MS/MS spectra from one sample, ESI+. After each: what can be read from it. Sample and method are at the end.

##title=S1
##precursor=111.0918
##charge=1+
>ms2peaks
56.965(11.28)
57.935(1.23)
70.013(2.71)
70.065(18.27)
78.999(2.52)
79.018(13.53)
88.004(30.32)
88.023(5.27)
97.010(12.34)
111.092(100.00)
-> Best ion formula, uncertain: C6H11N2+. RT = 0.5 min

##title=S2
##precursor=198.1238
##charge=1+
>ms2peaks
60.081(25.61) <C3H10N+ protonated trimethylamine>
68.050(8.96) <C4H6N+>
95.061(100.00) <C5H7N2+>
154.134(48.83) <C8H16N3+ loss of CO2>
174.985(6.99)
198.124(31.96) <C9H16N3O2+ (precursor)>
-> Likely Hercynine, C[N+](C)(C)C(Cc1cnc[nH]1)C(=O)[O-] (C9H15N3O2, [M+H]+). RT = 1.2 min.
Chance of each structure for C9H15N3O2 [M+H]+: Hercynine, C[N+](C)(C)C(Cc1cnc[nH]1)C(=O)[O-] 0.71; something else 0.29

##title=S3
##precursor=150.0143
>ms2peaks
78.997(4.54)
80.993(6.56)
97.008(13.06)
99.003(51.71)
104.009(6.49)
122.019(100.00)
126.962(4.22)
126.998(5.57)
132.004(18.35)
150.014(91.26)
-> Losses from the precursor: H2O to 132.004, CO to 122.019. RT = 0.6 min

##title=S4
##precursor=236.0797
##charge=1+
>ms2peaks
133.017(2.85) <C5H6KN2+>
149.011(63.87) <C5H6KN2O+ loss of C4H9NO>
162.044(3.36) <C6H9KN3+ loss of C3H6O2>
176.059(7.00) <C7H11KN3+ loss of C2H4O2>
177.067(12.85)
192.090(5.62) <C8H15KN3+ loss of CO2>
236.080(100.00) <C9H15KN3O2+ (precursor)>
-> [M+K]+ of C9H15N3O2; best candidate, uncertain: Hercynine, C[N+](C)(C)C(Cc1cnc[nH]1)C(=O)[O-]. This ion alone may not settle the call. RT = 1.2 min

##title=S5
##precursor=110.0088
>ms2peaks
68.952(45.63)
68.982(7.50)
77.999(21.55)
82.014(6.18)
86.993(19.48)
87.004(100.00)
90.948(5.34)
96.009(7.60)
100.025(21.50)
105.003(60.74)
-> Likely magnesium adduct ion: MgC3H4NO2+. RT = 1.0 min

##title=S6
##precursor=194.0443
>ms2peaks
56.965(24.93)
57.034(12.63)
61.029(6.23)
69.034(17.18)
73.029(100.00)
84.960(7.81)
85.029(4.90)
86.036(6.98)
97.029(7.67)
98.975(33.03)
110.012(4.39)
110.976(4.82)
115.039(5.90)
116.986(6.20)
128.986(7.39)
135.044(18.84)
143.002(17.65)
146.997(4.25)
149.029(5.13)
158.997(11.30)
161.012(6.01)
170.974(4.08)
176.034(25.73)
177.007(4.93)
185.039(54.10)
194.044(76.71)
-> Losses from the precursor: H2O to 176.034. Small ions: 115.039 C5H7O3+, 97.029 C5H5O2+, 73.029 C3H5O2+, 69.034 C4H5O+, 61.029 C2H5O2+, 57.034 C3H5O+. RT = 1.3 min

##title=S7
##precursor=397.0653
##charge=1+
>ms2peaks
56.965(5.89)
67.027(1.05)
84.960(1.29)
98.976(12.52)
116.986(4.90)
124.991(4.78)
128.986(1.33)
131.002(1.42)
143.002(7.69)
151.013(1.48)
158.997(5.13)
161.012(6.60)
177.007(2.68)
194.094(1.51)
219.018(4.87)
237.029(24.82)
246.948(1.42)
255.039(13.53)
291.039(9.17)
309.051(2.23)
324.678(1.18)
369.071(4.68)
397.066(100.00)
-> Likely calcium adduct ion: CaC12H21O12+. RT = 1.3 min

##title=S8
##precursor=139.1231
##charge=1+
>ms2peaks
56.965(34.35)
70.066(4.21) <C4H8N+ loss of C4H7N>
97.076(9.81) <C5H9N2+ loss of C3H6>
98.097(11.58) <C6H12N+ loss of C2H3N>
111.092(9.78) <C6H11N2+ loss of C2H4>
139.123(100.00) <C8H15N2+ (precursor)>
-> The ion is C8H15N2+. RT = 0.5 min

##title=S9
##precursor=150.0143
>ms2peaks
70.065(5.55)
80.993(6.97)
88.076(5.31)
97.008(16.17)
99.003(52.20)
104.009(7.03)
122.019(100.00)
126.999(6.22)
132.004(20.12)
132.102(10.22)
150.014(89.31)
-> Losses from the precursor: H2O to 132.004, CO to 122.019. RT = 1.3 min

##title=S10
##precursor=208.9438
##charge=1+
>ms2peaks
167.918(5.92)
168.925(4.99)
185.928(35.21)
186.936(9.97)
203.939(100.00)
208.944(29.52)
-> Reads as inorganic or metal-containing ion. RT = 0.5 min

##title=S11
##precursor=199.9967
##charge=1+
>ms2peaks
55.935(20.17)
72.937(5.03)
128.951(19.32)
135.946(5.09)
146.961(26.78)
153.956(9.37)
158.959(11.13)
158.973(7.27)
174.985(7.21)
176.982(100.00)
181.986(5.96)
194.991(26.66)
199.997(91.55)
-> Reads as inorganic or metal-containing ion. RT = 0.7 min

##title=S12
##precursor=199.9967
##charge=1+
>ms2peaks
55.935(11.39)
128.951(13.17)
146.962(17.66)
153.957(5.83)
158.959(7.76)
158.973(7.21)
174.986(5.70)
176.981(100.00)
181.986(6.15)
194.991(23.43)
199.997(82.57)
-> Reads as inorganic or metal-containing ion. RT = 1.1 min

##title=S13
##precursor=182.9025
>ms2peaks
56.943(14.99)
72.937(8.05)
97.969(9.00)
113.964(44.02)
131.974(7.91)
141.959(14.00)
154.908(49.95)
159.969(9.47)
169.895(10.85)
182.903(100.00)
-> Reads as inorganic or metal-containing ion. RT = 1.0 min

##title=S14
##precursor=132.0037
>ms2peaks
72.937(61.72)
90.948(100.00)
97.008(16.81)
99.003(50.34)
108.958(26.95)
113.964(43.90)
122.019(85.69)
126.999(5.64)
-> Reads as inorganic or metal-containing ion. RT = 1.0 min

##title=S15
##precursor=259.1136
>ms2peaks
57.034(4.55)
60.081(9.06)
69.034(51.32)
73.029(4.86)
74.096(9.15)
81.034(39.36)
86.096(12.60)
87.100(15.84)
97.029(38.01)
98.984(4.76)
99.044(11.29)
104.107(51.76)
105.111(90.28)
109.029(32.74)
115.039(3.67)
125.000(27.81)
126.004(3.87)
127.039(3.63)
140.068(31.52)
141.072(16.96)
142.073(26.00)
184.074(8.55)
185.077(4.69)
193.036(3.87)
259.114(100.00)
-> The ion is C8H21NO6P+. The selected precursor is its M+1 isotope peak. RT = 1.4 min

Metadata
Species: Camellia sinensis
Mass spectrometer: Thermo Q-Exactive Focus
Preparation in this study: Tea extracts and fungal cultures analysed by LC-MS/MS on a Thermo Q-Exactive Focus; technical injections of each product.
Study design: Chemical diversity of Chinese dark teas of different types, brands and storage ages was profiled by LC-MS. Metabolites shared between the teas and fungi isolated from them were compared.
Factory: Guangxi Hezhou Tianzhou Tea Industry Co. Ltd
Time: 1 years storage
Treatment: Hezhou rice pudding tea
Material: dark tea leaves
Study: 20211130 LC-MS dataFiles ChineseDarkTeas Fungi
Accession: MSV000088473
